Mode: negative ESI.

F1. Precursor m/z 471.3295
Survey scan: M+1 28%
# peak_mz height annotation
97.0642 999 C6H9O-
255.2306 794 C16H31O2-
471.3293 363 precursor
159.0649 354 C7H11O4-
233.1005 347 C10H17O6-
229.0237 268
112.9840 230
154.9310 205
198.9197 204
434.8561 202
242.0313 176
296.2199 169
Assignment: Best ion formula, uncertain: C26H47O7-. RT = 899 s CE 25.

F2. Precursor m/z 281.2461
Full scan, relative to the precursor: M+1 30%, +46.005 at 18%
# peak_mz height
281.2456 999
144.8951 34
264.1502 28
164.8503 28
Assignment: Best ion formula, uncertain: C18H33O2-. Possibly formed in the source. RT = 930 s CE 25.

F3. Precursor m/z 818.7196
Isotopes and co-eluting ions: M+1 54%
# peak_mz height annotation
253.2145 999 C16H29O2-
255.2302 770 C16H31O2-
626.9099 310
299.0711 271
166.1503 243
Assignment: Best ion formula, uncertain: C51H96NO6-. RT = 929 s CE 25.

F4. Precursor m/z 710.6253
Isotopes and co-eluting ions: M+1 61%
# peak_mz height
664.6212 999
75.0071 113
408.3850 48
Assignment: Tentative formulas, best first: C43H84NO6- (score 0.89, explains 41%). RT = 864 s CE 25.

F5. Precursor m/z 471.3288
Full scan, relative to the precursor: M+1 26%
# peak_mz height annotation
97.0641 999 C6H9O-
255.2310 762 C16H31O2-
159.0646 405 C7H11O4-
471.3289 385 precursor
233.1017 365 C10H17O6-
229.9044 290
136.9339 216
Assignment: Best ion formula, uncertain: C26H47O7-. RT = 947 s CE 25.

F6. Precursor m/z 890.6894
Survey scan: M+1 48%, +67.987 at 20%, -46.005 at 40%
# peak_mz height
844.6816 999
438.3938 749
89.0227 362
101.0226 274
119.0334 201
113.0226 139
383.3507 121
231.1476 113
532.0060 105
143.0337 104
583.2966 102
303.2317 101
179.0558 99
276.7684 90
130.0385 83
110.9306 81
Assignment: Best ion formula, uncertain: C49H96NO12-. This ion alone may not settle the call. RT = 794 s CE 25.

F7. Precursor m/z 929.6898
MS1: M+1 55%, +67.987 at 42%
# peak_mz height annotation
112.9838 999 C2H2NaO4-
801.6802 170 C46H94N2O6P-
Assignment: Best ion formula, uncertain: C49H99N2NaO10P-. This ion alone may not settle the call. RT = 837 s CE 25.

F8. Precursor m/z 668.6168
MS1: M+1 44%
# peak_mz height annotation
622.6082 999 C40H80NO3-
301.5530 253
358.5120 167
Assignment: Ion formula C41H82NO5-; adduct and structure open. Class: Sphingolipids. This scan alone may not settle the call. RT = 861 s CE 25.

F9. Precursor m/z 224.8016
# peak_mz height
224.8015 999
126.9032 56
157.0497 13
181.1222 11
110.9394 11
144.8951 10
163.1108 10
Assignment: Likely inorganic or metal-containing ion. This scan alone may not settle the call. RT = 782 s CE 25.

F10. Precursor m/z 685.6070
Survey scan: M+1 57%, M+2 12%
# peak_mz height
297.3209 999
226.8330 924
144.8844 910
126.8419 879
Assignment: Likely inorganic or metal-containing ion. RT = 858 s CE 25.

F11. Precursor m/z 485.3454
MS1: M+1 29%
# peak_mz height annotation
111.0796 999
255.2310 818 C16H31O2-
173.0805 458 C8H13O4-
229.1062 380 C11H17O5-
247.1170 365 C11H19O6-
485.3443 364 precursor
269.2123 169
280.0125 145
127.1183 132
Assignment: Ion formula C27H49O7-; adduct and structure open. Class: Glycerolipids. RT = 899 s CE 25.

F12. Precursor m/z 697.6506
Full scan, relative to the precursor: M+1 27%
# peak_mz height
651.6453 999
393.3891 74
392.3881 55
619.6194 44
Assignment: Likely inorganic or metal-containing ion. RT = 904 s CE 25.

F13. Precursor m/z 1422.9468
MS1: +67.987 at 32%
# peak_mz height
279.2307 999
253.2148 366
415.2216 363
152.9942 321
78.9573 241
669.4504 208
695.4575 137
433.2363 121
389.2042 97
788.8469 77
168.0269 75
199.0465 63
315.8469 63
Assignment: Best ion formula, uncertain: C79H139O17P2-. Class: Glycerophospholipids. The selected precursor is its M+1 isotope peak. RT = 948 s CE 25.

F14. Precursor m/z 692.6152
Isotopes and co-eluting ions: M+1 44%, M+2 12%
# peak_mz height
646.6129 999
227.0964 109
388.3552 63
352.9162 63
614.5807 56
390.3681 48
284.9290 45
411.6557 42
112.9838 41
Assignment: Ion formula C43H82NO5-; adduct and structure open. This scan alone may not settle the call. RT = 795 s CE 25.

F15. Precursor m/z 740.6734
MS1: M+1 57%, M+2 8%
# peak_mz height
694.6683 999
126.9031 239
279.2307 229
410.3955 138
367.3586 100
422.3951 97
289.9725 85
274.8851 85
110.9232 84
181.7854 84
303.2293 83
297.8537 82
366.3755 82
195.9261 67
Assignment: Mass differences fit CH2O2 to 694.6683. Tentative formulas, best first: C45H90NO6- (score 0.84, explains 28%). If C45H90NO6-: main product ions: 694.6683 C44H88NO4-, 279.2307 C18H31O2-. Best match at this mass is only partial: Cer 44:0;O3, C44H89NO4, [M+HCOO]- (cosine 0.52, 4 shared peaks). RT = 912 s CE 25.

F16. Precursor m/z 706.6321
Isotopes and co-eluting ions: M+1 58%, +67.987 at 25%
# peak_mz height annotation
660.6240 999 C43H82NO3-
516.5607 104
400.1747 88
102.3365 88
110.7594 81
Assignment: Ion formula C44H84NO5-; adduct and structure open. Class: Sphingolipids. RT = 861 s CE 25.

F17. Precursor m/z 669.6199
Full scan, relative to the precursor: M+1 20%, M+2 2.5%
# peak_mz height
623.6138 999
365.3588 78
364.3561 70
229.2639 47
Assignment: Ion formula C41H82NO5-; adduct and structure open. The selected precursor is its M+1 isotope peak. RT = 850 s CE 25.

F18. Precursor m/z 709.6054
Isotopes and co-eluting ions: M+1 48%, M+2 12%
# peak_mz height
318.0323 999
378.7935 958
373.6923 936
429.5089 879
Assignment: Best ion formula, uncertain: C42H81N2O6-. Some main peaks are unassigned, so the spectrum may be mixed. RT = 828 s CE 25.

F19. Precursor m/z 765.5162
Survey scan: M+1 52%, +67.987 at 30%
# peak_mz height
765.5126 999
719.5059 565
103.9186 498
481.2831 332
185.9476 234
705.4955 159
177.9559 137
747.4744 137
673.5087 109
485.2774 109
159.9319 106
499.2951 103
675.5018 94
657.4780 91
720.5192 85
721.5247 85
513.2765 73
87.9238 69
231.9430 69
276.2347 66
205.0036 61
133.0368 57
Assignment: Mass differences fit CO2 to 721.5247, C2H4O2 to 705.4955. RT = 830 s CE 25.

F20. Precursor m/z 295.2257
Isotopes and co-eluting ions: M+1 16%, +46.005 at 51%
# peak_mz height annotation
295.2256 999 precursor
158.9767 70
251.2362 49 C17H31O-
251.2000 32 C16H27O2-
Assignment: Best ion formula, uncertain: C18H31O3-. RT = 964 s CE 25.
Chance of each structure for C18H32O3 [M-H]-: 4-hydroxy-5-methyl-3-tridecylideneoxolan-2-one, CCCCCCCCCCCCC=C1C(=O)OC(C)C1O: 0.12; none of these: 0.88

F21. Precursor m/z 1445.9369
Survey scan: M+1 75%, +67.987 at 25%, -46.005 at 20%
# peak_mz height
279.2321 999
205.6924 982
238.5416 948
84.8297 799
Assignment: Best ion formula, uncertain: C81H139O17P2-. This scan alone may not settle the call. Some main peaks are unassigned, so the spectrum may be mixed. RT = 954 s CE 25.

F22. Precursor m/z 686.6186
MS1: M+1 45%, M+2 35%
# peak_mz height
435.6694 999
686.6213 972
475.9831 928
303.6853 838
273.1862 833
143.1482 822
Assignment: Likely inorganic or metal-containing ion. RT = 906 s CE 25.

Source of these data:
MS platform: Thermo Q Exactive Plus Orbitrap
This injection: run type: pooled QC; method: negative mode, reversed phase C18; material: Liver; chromatography: Reversed phase; ACQUITY UPLC CSH C18 (100 x 2.1mm,1.7um)
Title: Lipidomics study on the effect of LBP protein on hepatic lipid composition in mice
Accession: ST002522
